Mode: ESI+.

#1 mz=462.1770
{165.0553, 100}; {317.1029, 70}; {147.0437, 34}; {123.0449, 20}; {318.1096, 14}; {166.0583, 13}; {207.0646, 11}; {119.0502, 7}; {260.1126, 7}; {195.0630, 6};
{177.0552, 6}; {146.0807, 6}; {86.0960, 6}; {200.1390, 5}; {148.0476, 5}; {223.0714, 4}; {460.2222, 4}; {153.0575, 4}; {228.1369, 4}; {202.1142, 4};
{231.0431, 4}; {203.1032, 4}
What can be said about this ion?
By mass alone: 146.0807 C6H12NO3+, 86.0960 C5H12N+. Formula: undetermined. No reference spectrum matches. Retention 2.7 min.

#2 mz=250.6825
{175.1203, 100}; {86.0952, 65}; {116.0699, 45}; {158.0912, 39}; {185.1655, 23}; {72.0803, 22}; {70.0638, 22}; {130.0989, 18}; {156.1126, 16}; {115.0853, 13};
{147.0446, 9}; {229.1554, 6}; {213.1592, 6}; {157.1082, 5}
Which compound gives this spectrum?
Formula: undetermined. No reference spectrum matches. Retention 2.5 min.

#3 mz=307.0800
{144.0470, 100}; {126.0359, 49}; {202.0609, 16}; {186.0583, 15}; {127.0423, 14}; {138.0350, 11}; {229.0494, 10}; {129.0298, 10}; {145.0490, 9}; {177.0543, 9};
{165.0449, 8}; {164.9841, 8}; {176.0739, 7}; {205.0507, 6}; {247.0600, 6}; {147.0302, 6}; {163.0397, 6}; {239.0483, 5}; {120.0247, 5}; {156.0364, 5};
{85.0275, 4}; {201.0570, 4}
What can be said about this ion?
Ion formula probably C15H15O7+. A better scan would help confirm this. Much of the strong signal is not assigned to this ion. Retention 0.4 min.

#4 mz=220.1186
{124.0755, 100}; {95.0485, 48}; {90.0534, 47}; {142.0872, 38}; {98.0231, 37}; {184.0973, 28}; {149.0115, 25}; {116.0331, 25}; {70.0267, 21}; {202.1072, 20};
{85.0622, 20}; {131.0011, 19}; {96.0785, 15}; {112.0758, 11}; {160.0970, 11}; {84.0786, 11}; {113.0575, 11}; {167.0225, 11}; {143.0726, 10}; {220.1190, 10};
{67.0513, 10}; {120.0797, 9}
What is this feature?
Tentatively pantothenic acid, CC(C)(CO)C(O)C(=O)NCCC(=O)O (C9H17NO5, [M+H]+). A better scan would help confirm this. (p = 0.61). Retention 0.6 min.
Peak formulas, by exact mass: 220.1190 precursor | 202.1072 C9H16NO4+ (H2O lost) | 184.0973 C9H14NO3+ (2 H2O lost) | 160.0970 C7H14NO3+ (C2H4O2 lost) | 124.0755 C7H10NO+ (C2H8O4 lost) | 120.0797 C8H10N+ | 116.0331 C4H6NO3+ | 112.0758 C6H10NO+ | 98.0231 C4H4NO2+ | 95.0485 C6H7O+
Ranked candidates for C9H17NO5 [M+H]+: pantothenic acid, CC(C)(CO)C(O)C(=O)NCCC(=O)O (0.61) | 3-[(3,5-dihydroxy-3-methylpentanoyl)amino]propanoic acid, CC(O)(CCO)CC(=O)NCCC(=O)O (0.08) | 3-[(2,4-dihydroxy-4-methylpentanoyl)amino]propanoic acid, CC(C)(O)CC(O)C(=O)NCCC(=O)O (0.04) | 3-[(2,5-dihydroxy-4-methylpentanoyl)amino]propanoic acid, CC(CO)CC(O)C(=O)NCCC(=O)O (0.04) | something else (0.23)

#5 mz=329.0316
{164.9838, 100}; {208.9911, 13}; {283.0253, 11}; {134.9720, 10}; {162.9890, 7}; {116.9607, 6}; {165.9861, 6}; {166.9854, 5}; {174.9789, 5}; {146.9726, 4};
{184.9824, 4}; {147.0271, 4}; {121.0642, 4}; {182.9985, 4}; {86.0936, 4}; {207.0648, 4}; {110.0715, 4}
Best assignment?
Reads as inorganic or metal-containing ion. (p = 0.80). Retention 0.9 min.

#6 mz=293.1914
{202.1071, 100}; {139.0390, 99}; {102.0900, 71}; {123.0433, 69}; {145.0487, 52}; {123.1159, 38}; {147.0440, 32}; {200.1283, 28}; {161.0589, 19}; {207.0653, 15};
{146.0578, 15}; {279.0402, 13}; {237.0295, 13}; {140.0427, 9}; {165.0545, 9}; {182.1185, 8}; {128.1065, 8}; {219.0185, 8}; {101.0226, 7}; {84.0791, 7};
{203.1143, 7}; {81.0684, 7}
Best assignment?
By mass alone: 123.1159 C9H15+. Formula: undetermined. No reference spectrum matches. Retention 2.6 min.

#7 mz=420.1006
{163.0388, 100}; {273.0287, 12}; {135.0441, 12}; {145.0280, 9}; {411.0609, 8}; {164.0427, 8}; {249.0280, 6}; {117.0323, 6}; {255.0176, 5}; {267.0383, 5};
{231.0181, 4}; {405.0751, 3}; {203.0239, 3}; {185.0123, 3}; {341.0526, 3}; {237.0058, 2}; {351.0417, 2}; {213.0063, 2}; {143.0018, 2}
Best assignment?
Candidate ion formulas, none certain: C22H15FN3O5+ (score 0.85, explains 92%). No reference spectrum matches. Retention 2.1 min.

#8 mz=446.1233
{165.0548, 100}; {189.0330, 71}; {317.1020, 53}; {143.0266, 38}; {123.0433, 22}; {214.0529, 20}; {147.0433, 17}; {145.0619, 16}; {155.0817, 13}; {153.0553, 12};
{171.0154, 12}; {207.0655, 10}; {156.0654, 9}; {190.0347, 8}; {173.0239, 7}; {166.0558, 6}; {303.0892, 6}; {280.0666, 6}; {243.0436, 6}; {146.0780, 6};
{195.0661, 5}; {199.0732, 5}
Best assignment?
By mass alone: 156.0654 C7H10NO3+. Candidate ion formulas, none certain: C17H24N3O9S+ (score 0.27, explains 97%). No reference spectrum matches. Retention 2.5 min.

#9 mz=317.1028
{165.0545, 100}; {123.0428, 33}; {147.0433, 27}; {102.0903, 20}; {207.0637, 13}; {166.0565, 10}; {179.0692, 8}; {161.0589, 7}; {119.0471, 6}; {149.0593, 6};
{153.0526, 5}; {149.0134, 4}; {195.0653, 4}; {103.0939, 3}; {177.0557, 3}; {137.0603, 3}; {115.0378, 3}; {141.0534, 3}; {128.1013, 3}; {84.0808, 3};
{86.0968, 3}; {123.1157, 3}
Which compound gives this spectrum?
C17H17O6+; most likely C17H16O6 as [M+H]+. No structure assigned. (p = 0.85). Retention 2.4 min.
Peak formulas, by exact mass: 207.0637 C11H11O4+ | 195.0653 C10H11O4+ | 179.0692 C10H11O3+ | 165.0545 C9H9O3+ | 161.0589 C10H9O2+ | 149.0593 C9H9O2+ | 147.0433 C9H7O2+ | 123.0428 C7H7O2+

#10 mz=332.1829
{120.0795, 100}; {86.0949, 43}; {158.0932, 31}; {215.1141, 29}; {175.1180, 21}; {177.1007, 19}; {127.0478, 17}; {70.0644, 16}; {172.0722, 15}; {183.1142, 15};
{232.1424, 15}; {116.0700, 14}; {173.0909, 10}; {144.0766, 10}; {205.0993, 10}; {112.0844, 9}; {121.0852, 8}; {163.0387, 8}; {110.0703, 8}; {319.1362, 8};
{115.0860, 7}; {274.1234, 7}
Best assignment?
By mass alone: 116.0700 C5H10NO2+, 115.0860 C5H11N2O+, 86.0949 C5H12N+, 70.0644 C4H8N+. Possible markers: 86.0949 (leucine or isoleucine immonium), 70.0644 (proline immonium). Formula: undetermined. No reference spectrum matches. Retention 2.4 min.

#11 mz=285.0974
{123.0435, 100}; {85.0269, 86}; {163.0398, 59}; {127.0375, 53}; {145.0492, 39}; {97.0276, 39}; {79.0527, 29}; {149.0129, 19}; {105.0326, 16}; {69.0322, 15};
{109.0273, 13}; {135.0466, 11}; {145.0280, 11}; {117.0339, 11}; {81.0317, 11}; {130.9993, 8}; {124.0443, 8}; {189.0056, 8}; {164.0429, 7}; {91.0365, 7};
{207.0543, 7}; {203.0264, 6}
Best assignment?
Likely Benzoyl-beta-D-glucoside, O=C(OC1OC(CO)C(O)C(O)C1O)c1ccccc1 or a close isomer (C13H16O7, [M+H]+). (p = 0.74). Retention 2.2 min.
Peak formulas, by exact mass: 145.0492 C6H9O4+ | 145.0280 C9H5O2+ | 127.0375 C6H7O3+ | 123.0435 C7H7O2+ | 117.0339 C8H5O+ | 109.0273 C6H5O2+ | 105.0326 C7H5O+ | 97.0276 C5H5O2+ | 85.0269 C4H5O2+ | 79.0527 C6H7+ | 69.0322 C4H5O+
Ranked candidates for C13H16O7 [M+H]+: Benzoyl-beta-D-glucoside, O=C(OC1OC(CO)C(O)C(O)C1O)c1ccccc1 (0.74) | something else (0.26)

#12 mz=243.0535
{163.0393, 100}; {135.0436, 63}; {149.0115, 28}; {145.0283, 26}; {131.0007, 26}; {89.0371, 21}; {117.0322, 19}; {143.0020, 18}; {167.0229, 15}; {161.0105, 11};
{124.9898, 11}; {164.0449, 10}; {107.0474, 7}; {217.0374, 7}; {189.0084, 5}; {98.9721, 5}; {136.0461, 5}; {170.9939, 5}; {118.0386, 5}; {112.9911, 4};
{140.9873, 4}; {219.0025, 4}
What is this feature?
Probably not a sample metabolite as such: calcium adduct ion, CaC7H13N3O4+. (p = 0.68). Retention 2.1 min.

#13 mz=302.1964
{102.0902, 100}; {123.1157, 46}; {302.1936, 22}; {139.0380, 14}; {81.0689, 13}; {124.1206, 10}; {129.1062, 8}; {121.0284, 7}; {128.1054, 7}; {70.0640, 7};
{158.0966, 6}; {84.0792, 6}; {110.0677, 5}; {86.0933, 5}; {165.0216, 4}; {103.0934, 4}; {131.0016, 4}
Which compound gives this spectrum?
Tentatively CC1(C)CC(OC(=O)CCC(=O)O)CC(C)(C)N1CCO (C15H27NO5, [M+H]+). (p = 0.63). Retention 0.7 min.
Peak formulas, by exact mass: 302.1936 precursor | 158.0966 C11H12N+ | 139.0380 C7H7O3+ | 128.1054 C7H14NO+ | 123.1157 C9H15+ | 121.0284 C7H5O2+ | 102.0902 C5H12NO+ | 81.0689 C6H9+ | 70.0640 C4H8N+
Ranked candidates for C15H27NO5 [M+H]+: CC1(C)CC(OC(=O)CCC(=O)O)CC(C)(C)N1CCO (0.63) | CC1(C)CC(O)CC(C)(C)N1CCOC(=O)CCC(=O)O (0.05) | CCON1C(C)(C)CC(OC(=O)CCC(=O)O)CC1(C)C (0.04) | CC(O)N1C(C)(C)CC(OC(=O)CCC(=O)O)CC1(C)C (0.03) | something else (0.25)

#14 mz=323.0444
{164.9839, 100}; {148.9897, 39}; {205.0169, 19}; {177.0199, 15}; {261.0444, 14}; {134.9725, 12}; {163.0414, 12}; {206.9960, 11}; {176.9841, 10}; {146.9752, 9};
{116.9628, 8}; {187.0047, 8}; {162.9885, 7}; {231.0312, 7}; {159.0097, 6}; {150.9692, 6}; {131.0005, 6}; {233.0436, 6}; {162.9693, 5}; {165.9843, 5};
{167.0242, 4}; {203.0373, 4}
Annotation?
Candidate ion formulas, none certain: C12H11N4O5S+ (score 0.29, explains 89%). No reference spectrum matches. Retention 1.3 min.

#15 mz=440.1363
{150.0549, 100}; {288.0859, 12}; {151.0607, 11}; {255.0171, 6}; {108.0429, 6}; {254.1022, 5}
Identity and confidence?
Candidate ion formulas, none certain: C23H22NO8+ (score 0.24, explains 100%). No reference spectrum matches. Retention 0.9 min.

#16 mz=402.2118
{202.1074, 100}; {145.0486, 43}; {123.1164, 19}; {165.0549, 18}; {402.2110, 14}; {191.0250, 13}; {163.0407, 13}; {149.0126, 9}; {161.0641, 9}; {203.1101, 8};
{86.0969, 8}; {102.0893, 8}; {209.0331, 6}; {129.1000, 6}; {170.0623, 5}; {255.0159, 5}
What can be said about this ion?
C19H32NO8+; most likely C19H31NO8 as [M+H]+. No structure assigned. (p = 0.75). Retention 2.3 min.
Peak formulas, by exact mass: 402.2110 precursor | 202.1074 C9H16NO4+ | 165.0549 C9H9O3+ | 145.0486 C6H9O4+ | 123.1164 C9H15+ | 86.0969 C5H12N+
Ranked candidates for C19H31NO8 [M+H]+: CC1(C)CC(OC(=O)CCC(=O)O)CC(C)(C)N1CCOC(=O)CCC(=O)O (in silico) (0.22) | something else (0.78)

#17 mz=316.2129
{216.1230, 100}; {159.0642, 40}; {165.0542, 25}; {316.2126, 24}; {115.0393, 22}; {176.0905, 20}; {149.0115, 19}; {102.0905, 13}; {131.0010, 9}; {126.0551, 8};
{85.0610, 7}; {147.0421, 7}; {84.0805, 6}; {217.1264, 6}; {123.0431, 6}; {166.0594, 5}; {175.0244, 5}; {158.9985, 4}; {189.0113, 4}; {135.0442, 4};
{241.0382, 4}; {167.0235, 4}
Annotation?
C16H30NO5+; most likely C16H29NO5 as [M+H]+. No structure assigned. (p = 0.80). Retention 1.4 min.
Peak formulas, by exact mass: 316.2126 precursor | 216.1230 C10H18NO4+ | 176.0905 C7H14NO4+ | 165.0542 C9H9O3+ | 159.0642 C7H11O4+ | 135.0442 C8H7O2+ | 126.0551 C6H8NO2+ | 123.0431 C7H7O2+ | 115.0393 C5H7O3+ | 102.0905 C5H12NO+ | 84.0805 C5H10N+
Ranked candidates for C16H29NO5 [M+H]+: COC(=O)CCC(=O)OCCN1C(C)(C)CC(O)CC1(C)C (0.44) | C=C(CC(=O)OC)OOCCN1C(C)(C)CC(O)CC1(C)C (0.19) | something else (0.37)

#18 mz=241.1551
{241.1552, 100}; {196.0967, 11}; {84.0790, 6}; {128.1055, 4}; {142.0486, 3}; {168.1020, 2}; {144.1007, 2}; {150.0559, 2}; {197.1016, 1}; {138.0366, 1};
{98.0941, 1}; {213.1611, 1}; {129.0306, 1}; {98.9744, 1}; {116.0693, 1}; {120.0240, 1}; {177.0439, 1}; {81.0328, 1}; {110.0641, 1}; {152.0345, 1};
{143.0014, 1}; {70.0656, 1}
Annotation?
Ion formula probably C12H21N2O3+. A better scan would help confirm this. (p = 0.75). Retention 0.4 min.
Peak formulas, by exact mass: 241.1552 precursor | 196.0967 C10H14NO3+ (C2H7N lost) | 168.1020 C9H14NO2+ (C3H7NO lost) | 144.1007 C7H14NO2+ (C5H7NO lost) | 142.0486 C6H8NO3+ (C6H13N lost) | 128.1055 C7H14NO+ | 116.0693 C5H10NO2+ | 81.0328 C5H5O+ | 70.0656 C4H8N+

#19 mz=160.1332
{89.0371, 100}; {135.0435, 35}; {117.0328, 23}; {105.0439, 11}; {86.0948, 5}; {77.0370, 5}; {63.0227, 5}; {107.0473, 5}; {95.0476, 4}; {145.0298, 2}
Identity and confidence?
Ion formula probably C8H18NO2+. Much of the strong signal is not assigned to this ion. Retention 2.2 min.

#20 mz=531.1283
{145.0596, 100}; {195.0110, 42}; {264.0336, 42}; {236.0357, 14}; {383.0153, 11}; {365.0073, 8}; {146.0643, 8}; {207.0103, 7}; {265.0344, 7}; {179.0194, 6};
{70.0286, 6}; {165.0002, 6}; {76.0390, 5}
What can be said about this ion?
By mass alone: 145.0596 C5H9N2O3+, 76.0390 C2H6NO2+, 70.0286 C3H4NO+. Formula: undetermined. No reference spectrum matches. Retention 1.4 min.

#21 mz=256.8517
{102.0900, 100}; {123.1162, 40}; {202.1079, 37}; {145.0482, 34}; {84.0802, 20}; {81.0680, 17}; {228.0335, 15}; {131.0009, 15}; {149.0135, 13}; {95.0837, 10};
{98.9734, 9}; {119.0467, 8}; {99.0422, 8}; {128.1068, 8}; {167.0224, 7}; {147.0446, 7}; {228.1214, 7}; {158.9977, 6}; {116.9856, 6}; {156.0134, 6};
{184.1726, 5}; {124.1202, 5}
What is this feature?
Formula: undetermined. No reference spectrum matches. Retention 2.8 min.

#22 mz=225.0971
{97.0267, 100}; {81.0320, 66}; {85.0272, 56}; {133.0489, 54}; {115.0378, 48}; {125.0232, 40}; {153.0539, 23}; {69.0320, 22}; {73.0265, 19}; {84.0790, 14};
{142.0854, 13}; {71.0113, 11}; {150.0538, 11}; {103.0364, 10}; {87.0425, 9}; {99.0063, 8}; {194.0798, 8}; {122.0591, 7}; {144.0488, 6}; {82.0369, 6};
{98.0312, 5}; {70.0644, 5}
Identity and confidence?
By mass alone: 87.0425 C4H7O2+, 70.0644 C4H8N+. Candidate ion formulas, none certain: C9H13N4O3+ (score 0.11, explains 91%). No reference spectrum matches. Retention 0.3 min.

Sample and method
Species: Malus domestica
Acquired on: maXis
Study design: Metabolic profiling of apple cider and apple skin from four apple varieties (Fuji, Ribston Pippin, Newtown Pippin, Granny ). Samples were extracted with alcohol-water mixtures and analysed by LC-MS/MS. Solvent blanks and standard mixes serve as controls.
Sample metadata: method: maXis Impact HD, C18, positive; material: apple cider; extract: ethanol-water (9:1); strain: Newtown Pippin
Keywords: apple cider
